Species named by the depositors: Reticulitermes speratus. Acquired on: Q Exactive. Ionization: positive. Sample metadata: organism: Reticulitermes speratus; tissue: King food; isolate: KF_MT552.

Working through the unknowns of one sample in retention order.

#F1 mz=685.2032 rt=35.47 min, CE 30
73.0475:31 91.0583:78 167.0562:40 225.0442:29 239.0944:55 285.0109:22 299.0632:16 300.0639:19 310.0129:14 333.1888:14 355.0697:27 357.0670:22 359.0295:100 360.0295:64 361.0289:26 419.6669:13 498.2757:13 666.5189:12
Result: Reads as siloxane background ion. Estimated probability 0.95. The spectrum may be mixed.

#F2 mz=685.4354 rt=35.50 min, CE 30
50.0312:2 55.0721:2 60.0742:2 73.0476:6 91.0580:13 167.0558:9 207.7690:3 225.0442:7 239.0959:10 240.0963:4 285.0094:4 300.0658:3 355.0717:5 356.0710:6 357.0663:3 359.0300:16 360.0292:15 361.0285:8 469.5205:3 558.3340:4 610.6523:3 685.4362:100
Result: Reads as siloxane background ion. Estimated probability 0.95.

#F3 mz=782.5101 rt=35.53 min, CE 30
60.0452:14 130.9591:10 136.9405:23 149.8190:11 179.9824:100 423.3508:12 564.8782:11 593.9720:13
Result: Likely the lipid PE 36:2 (C41H78NO8P, [M+K]+). This ion alone may not settle the call. Estimated probability 0.76.
Annotated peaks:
  m/z 60.0452 C2H6NO+
  m/z 179.9824 C2H8KNO4P+
  m/z 423.3508 C29H45NO+•

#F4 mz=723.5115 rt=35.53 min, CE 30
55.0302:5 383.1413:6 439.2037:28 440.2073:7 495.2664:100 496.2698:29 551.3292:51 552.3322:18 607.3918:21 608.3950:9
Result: Candidate ion formulas, none certain: C45H72O5P+ (score 0.33, explains 60%). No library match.

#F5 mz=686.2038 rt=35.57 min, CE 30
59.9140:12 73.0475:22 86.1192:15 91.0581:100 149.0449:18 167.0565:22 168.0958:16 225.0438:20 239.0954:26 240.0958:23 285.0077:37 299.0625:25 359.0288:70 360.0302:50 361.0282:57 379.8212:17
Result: Reads as siloxane background ion. Estimated probability 0.95. The spectrum may be mixed.

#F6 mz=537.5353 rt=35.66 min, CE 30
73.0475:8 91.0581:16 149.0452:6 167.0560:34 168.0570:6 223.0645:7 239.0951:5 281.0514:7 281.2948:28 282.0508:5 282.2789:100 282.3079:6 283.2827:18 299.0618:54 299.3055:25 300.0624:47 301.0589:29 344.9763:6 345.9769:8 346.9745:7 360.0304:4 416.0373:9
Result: Best ion formula, uncertain: C34H69N2O2+. This spectrum alone may not be enough to confirm it. Much of the strong signal is not assigned to this ion. The spectrum may be mixed.

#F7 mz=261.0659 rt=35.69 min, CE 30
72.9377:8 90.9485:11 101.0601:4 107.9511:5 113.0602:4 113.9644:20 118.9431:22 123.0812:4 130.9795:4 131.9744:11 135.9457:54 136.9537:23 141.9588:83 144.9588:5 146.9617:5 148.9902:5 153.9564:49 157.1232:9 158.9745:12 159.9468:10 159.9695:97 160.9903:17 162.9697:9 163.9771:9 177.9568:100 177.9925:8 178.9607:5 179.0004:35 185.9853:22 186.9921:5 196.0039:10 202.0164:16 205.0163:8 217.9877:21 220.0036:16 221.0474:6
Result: Reads as iron adduct ion (FeC9H19NO4+). Estimated probability 0.83.

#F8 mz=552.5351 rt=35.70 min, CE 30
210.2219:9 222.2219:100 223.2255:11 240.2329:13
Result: Tentatively the lipid Cer 35:1;O2 (C35H69NO3, [M+H]+). Estimated probability 0.59.
Annotated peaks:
  m/z 210.2219 C14H28N+
  m/z 222.2219 C15H28N+
  m/z 240.2329 C15H30NO+

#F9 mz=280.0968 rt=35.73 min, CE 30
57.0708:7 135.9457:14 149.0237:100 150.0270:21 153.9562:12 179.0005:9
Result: Candidate ion formulas, none certain: C17H14NO3+ (score 0.50, explains 29%). Top candidate: [M+H]+ of C17H13NO3. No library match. The spectrum may be mixed.

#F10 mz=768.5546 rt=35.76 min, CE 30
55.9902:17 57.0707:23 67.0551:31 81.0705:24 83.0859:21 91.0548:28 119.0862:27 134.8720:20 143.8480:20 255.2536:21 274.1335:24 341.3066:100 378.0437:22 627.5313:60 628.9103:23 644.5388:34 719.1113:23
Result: C43H79NO8P+; most likely C43H78NO8P as [M+H]+. No structure assigned. Class: Glycerophospholipids. Estimated probability 0.72.
Annotated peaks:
  m/z 57.0707 C4H9+
  m/z 67.0551 C5H7+
  m/z 81.0705 C6H9+
  m/z 83.0859 C6H11+
  m/z 91.0548 C7H7+
  m/z 119.0862 C9H11+
  m/z 341.3066 C21H41O3+
  m/z 644.5388 C37H75NO5P+ (loss of C6H4O3)

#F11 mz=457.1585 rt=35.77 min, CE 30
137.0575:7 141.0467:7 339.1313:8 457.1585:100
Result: C21H26N2NaO8+; most likely C21H26N2O8 as [M+Na]+. No structure assigned. Class: Benzene and substituted derivatives. This ion alone may not settle the call. Estimated probability 0.88.
Annotated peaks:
  m/z 137.0575 C6H10NaO2+
  m/z 339.1313 C16H21NO7+•
  m/z 457.1585 C21H26N2NaO8+ precursor

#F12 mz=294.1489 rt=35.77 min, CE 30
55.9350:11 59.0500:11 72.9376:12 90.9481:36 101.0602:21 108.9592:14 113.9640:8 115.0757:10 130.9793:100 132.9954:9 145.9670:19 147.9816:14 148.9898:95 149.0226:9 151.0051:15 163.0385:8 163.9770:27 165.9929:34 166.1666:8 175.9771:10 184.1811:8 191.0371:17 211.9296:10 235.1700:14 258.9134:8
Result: Reads as iron adduct ion (FeC12H30O4+). Estimated probability 0.83.

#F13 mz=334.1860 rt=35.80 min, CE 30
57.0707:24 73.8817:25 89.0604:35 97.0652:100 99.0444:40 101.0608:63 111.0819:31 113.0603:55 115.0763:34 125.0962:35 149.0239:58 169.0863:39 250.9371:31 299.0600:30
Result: No confident formula. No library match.

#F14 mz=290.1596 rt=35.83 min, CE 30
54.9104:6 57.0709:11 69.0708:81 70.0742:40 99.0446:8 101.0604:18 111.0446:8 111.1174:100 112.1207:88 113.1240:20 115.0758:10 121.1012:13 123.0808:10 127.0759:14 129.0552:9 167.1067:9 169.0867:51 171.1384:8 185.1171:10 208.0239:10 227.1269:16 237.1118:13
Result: Best ion formula, uncertain: C13H24NO6+. Estimated probability 0.64.
Annotated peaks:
  m/z 57.0709 C4H9+
  m/z 69.0708 C5H9+
  m/z 99.0446 C5H7O2+ (loss of C8H17NO4)
  m/z 101.0604 C5H9O2+ (loss of C8H15NO4)
  m/z 111.0446 C6H7O2+ (loss of C7H17NO4)
  m/z 111.1174 C8H15+ (loss of C5H9NO6)
  m/z 115.0758 C6H11O2+ (loss of C7H13NO4)
  m/z 121.1012 C9H13+ (loss of C4H11NO6)
  m/z 123.0808 C8H11O+ (loss of C5H13NO5)
  m/z 127.0759 C7H11O2+ (loss of C6H13NO4)
  m/z 129.0552 C6H9O3+ (loss of C7H15NO3)
  m/z 167.1067 C10H15O2+ (loss of C3H9NO4)
  m/z 169.0867 C9H13O3+ (loss of C4H11NO3)
  m/z 171.1384 C10H19O2+ (loss of C3H5NO4)
  m/z 185.1171 C10H17O3+ (loss of C3H7NO3)

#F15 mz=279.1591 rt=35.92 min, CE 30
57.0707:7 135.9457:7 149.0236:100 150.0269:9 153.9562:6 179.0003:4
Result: [M+H]+ of C16H22O4; a weak lead is Dibutyl phthalate, CCCCOC(=O)c1ccccc1C(=O)OCCCC or something close to it. Class: Benzene and substituted derivatives. Estimated probability 0.54.
Chance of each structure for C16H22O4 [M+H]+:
  Dibutyl phthalate, CCCCOC(=O)c1ccccc1C(=O)OCCCC 54%
  Diisobutyl phthalate, CC(C)COC(=O)c1ccccc1C(=O)OCC(C)C 11%
  none of these 35%
Annotated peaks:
  m/z 57.0707 C4H9+
  m/z 149.0236 C8H5O3+ (loss of C8H18O)

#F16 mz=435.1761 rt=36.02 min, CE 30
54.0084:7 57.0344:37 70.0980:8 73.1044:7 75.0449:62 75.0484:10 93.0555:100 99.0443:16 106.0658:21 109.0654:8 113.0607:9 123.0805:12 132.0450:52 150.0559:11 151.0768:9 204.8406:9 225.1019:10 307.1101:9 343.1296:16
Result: Best ion formula, uncertain: C21H27N2O8+. Estimated probability 0.63.
Chance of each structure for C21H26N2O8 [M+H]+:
  O=C(Nc1ccc(Cc2ccc(NC(=O)OCC(O)CO)cc2)cc1)OCC(O)CO (in silico) 18%
  none of these 82%
Annotated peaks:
  m/z 57.0344 C3H5O+
  m/z 75.0449 C3H7O2+
  m/z 93.0555 C3H9O3+
  m/z 99.0443 C5H7O2+
  m/z 106.0658 C7H8N+
  m/z 109.0654 C7H9O+
  m/z 113.0607 C6H9O2+
  m/z 123.0805 C8H11O+
  m/z 132.0450 C8H6NO+
  m/z 150.0559 C8H8NO2+
  m/z 343.1296 C18H19N2O5+ (loss of C3H8O3)
